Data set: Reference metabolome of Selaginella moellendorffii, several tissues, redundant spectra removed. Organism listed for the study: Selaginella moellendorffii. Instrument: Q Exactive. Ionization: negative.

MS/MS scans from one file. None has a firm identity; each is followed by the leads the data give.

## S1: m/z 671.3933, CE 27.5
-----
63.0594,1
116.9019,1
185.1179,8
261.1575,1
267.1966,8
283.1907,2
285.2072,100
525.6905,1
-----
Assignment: No confident match or formula.

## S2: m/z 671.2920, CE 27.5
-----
59.0138,28 C2H3O2-
71.0136,23 C3H3O2-
73.0294,11 C3H5O2-
85.0293,6 C4H5O2-
89.0244,35 C3H5O3-
101.0244,26 C4H5O3-
113.0242,21 C5H5O3-
119.0346,16 C4H7O4-
131.0351,9 C5H7O4-
161.0452,13 C6H9O5-
179.0558,6 C6H11O6-
221.0665,12 C8H13O7-
285.1854,15
671.2930,100 precursor
-----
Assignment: Likely formula C32H48O15 ([M-H]-, ion C32H47O15-). Confidence 0.72.

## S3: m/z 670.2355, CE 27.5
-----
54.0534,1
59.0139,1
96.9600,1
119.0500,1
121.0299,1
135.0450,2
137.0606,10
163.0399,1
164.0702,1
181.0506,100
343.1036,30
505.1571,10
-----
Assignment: Ranked ion formulas (unconfirmed): C30H40NO16- (90% of fragment height). If right, neutral C30H41NO16, [M-H]-. Under C30H40NO16-: fragment formulas: 505.1571 C21H29O14-, 343.1036 C15H19O9-, 181.0506 C9H9O4-, 137.0606 C8H9O2-.

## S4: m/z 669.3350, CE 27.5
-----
59.0138,21 C2H3O2-
71.0137,13 C3H3O2-
73.0292,7 C3H5O2-
85.0293,8 C4H5O2-
89.0242,9 C3H5O3-
101.0242,14 C4H5O3-
113.0245,10 C5H5O3-
119.0347,3 C4H7O4-
161.0454,7 C6H9O5-
345.2281,10 C18H33O6-
451.3365,2
507.2813,18 C24H43O11-
625.2728,3 C27H45O16- loss of C3H8
669.3356,100 precursor
-----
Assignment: Tentative composition C30H53O16-. Confidence 0.82.

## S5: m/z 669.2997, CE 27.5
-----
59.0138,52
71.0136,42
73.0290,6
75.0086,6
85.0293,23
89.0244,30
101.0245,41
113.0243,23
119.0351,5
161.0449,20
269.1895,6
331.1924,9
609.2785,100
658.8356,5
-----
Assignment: Losses from the precursor: C2H4O2 to 609.2785. Small ions: 119.0351 C4H7O4-, 113.0243 C5H5O3-, 101.0245 C4H5O3-, 89.0244 C3H5O3-, 85.0293 C4H5O2-, 75.0086 C2H3O3-, 71.0136 C3H3O2-, 59.0138 C2H3O2-. Ranked ion formulas (unconfirmed): C29H49O17- (74% of fragment height).

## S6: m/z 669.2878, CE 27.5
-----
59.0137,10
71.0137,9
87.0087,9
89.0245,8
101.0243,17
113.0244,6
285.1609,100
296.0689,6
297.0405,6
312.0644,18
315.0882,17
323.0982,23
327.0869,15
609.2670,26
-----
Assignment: Losses from the precursor: C2H4O2 to 609.2670. Small ions: 113.0244 C5H5O3-, 101.0243 C4H5O3-, 89.0245 C3H5O3-, 87.0087 C3H3O3-, 71.0137 C3H3O2-, 59.0137 C2H3O2-. Ranked ion formulas (unconfirmed): C31H45N2O14- (98% of fragment height).

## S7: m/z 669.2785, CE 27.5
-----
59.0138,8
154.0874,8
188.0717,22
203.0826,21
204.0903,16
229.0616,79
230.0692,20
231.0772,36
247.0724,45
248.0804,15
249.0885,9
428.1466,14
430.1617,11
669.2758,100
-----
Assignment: Small ions: 154.0874 C8H12NO2-, 59.0138 C2H3O2-.

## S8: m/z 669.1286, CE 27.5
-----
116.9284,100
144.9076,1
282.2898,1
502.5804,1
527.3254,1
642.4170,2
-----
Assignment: Likely inorganic or metal-containing ion. Confidence 0.65.

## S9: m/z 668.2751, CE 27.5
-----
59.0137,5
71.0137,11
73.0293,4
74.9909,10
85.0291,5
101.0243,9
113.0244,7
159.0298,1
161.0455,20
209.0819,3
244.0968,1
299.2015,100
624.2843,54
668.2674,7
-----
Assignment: Small ions: 113.0244 C5H5O3-, 101.0243 C4H5O3-, 71.0137 C3H3O2-.

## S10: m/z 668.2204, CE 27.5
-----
108.0217,5
123.0450,30 C7H7O2-
128.0355,33 C5H6NO3-
152.0115,5
167.0350,88 C8H7O4-
178.0505,11 C9H8NO3-
208.0976,7 C11H14NO3-
234.0772,15 C12H12NO4-
251.0798,25 C12H13NO5-•
252.0877,19 C12H14NO5-
266.1035,39 C13H16NO5-
488.1544,5
506.1670,12 C24H28NO11-
668.2204,100 precursor
-----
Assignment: Tentative composition C30H38NO16-. Confidence 0.58.

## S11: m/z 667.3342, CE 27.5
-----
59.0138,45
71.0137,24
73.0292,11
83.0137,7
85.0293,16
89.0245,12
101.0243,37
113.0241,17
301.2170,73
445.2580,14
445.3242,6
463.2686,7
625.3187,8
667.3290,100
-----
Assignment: Small ions: 113.0241 C5H5O3-, 101.0243 C4H5O3-, 89.0245 C3H5O3-, 85.0293 C4H5O2-, 83.0137 C4H3O2-, 73.0292 C3H5O2-, 71.0137 C3H3O2-, 59.0138 C2H3O2-.

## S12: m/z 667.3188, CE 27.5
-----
59.0137,20 C2H3O2-
71.0138,18 C3H3O2-
85.0295,8 C4H5O2-
89.0241,14 C3H5O3-
96.9600,23
101.0241,26 C4H5O3-
113.0241,13 C5H5O3-
131.0351,8 C5H7O4-
161.0462,12 C6H9O5-
203.0933,11 C9H15O5-
325.2020,10 C18H29O5-
327.2193,9 C18H31O5-
505.2677,8 C24H41O11-
667.3214,100 precursor
-----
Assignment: Likely formula C30H52O16 ([M-H]-, ion C30H51O16-). Confidence 0.74.

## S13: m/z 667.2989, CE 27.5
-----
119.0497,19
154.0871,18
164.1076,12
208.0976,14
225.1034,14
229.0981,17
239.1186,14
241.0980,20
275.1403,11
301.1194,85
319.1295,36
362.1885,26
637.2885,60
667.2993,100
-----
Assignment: Losses from the precursor: CH2O to 637.2885.

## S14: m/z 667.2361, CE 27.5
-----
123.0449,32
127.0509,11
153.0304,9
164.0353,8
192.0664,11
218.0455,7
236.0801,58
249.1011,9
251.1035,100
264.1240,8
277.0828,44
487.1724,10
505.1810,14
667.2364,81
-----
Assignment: Small ions: 153.0304 C6H5N2O3-.

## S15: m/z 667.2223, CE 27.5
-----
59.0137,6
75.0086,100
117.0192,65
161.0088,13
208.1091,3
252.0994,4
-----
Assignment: Small ions: 75.0086 C2H3O3-, 59.0137 C2H3O2-.

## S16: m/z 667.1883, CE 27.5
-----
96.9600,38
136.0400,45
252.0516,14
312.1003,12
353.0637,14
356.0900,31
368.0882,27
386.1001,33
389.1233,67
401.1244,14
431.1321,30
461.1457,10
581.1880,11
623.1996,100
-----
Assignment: The ion is C30H35O17-.

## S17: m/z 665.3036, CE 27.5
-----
59.0137,29 C2H3O2-
71.0137,27 C3H3O2-
85.0293,7 C4H5O2-
89.0242,21 C3H5O3-
96.9601,45
101.0242,32 C4H5O3-
113.0244,28 C5H5O3-
131.0346,7 C5H7O4-
149.0971,17 C10H13O-
161.0450,19 C6H9O5-
173.0817,42 C8H13O4-
221.0668,7 C8H13O7-
245.0925,8
665.3059,100 precursor
-----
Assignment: Tentative composition C30H49O16-. Confidence 0.83.

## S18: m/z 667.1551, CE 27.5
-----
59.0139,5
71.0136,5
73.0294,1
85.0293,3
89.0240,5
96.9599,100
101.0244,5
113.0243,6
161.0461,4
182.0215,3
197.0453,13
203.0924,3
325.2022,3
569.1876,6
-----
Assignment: Small ions: 113.0243 C5H5O3-, 101.0244 C4H5O3-, 71.0136 C3H3O2-, 59.0139 C2H3O2-.

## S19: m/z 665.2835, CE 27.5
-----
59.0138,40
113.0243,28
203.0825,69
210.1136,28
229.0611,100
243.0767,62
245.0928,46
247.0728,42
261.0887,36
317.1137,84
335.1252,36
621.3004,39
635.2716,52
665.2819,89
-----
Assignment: Small ions: 113.0243 C5H5O3-, 59.0138 C2H3O2-.

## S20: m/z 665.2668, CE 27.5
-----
59.0138,70 C2H3O2-
71.0138,36 C3H3O2-
85.0295,15 C4H5O2-
87.0084,5 C3H3O3-
89.0245,28 C3H5O3-
96.9600,33
101.0242,41 C4H5O3-
113.0241,27 C5H5O3-
125.0241,6 C6H5O3-
161.0453,20 C6H9O5-
219.1382,19
459.2224,9
579.2643,22
621.2763,100 C28H45O15- loss of CO2
-----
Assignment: Likely formula C29H46O17 ([M-H]-, ion C29H45O17-). Confidence 0.89.

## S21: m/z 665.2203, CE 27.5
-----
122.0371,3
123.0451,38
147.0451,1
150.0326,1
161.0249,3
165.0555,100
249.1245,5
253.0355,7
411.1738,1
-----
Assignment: Small ions: 123.0451 C7H7O2-. Ranked ion formulas (unconfirmed): C30H37N2O15- (96% of fragment height).

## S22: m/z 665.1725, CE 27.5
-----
96.9599,23
147.0455,4 C9H7O2-
173.0244,5
225.0551,5
235.0764,30 C16H11O2-
251.0710,16 C16H11O3-
253.0867,15 C16H13O3-
261.0556,29 C17H9O3-
277.0500,18
278.0580,29 C17H10O4-•
279.0664,100 C17H11O4-
323.0553,26
441.1184,23 C23H21O9-
485.1094,50 C24H21O11-
-----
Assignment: Tentative composition C30H33O17-. Confidence 0.87.

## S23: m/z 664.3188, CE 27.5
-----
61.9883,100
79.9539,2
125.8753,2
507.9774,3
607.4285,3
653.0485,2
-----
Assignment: Ranked ion formulas (unconfirmed): C30H50NO15- (56% of fragment height).

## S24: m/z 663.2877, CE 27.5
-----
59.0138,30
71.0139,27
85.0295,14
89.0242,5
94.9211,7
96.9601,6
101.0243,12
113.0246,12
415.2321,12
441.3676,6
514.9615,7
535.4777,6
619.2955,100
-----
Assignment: Likely formula C30H48O16 ([M-H]-, ion C30H47O16-).

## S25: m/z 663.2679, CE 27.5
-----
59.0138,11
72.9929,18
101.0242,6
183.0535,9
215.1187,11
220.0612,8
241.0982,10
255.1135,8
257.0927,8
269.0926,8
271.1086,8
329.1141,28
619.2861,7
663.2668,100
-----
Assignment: Small ions: 101.0242 C4H5O3-, 72.9929 C2HO3-, 59.0138 C2H3O2-.

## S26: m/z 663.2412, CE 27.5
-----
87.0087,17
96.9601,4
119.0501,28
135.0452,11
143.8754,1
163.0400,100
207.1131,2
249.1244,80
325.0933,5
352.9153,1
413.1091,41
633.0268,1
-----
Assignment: Ranked ion formulas (unconfirmed): C31H39N2O14- (86% of fragment height). If right, neutral C31H40N2O14, [M-H]-. Under C31H39N2O14-: peaks explained: 413.1091 C18H21O11-, 325.0933 C15H17O8-, 249.1244 C13H17N2O3-, 163.0400 C9H7O3-, 135.0452 C8H7O2-, 119.0501 C8H7O-, 87.0087 C3H3O3-.

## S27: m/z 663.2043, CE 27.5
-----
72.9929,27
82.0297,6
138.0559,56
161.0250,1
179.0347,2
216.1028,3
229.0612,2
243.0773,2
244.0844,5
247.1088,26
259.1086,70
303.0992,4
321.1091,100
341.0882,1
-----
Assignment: Small ions: 138.0559 C7H8NO2-, 82.0297 C4H4NO-, 72.9929 C2HO3-.

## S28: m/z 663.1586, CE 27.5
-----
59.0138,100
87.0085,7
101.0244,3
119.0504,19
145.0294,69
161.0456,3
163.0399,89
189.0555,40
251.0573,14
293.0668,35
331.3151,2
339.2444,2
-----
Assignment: Ranked ion formulas (unconfirmed): C30H31O17- (95% of fragment height). If right, neutral C30H32O17, [M-H]-. Under C30H31O17-: fragments: 293.0668 C14H13O7-, 251.0573 C12H11O6-, 189.0555 C11H9O3-, 163.0399 C9H7O3-, 145.0294 C9H5O2-, 119.0504 C8H7O-, 87.0085 C3H3O3-, 59.0138 C2H3O2-.

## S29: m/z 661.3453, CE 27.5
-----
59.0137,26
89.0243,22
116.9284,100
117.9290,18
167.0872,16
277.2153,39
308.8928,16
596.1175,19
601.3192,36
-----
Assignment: Small ions: 167.0872 C13H11-, 89.0243 C3H5O3-, 59.0137 C2H3O2-.
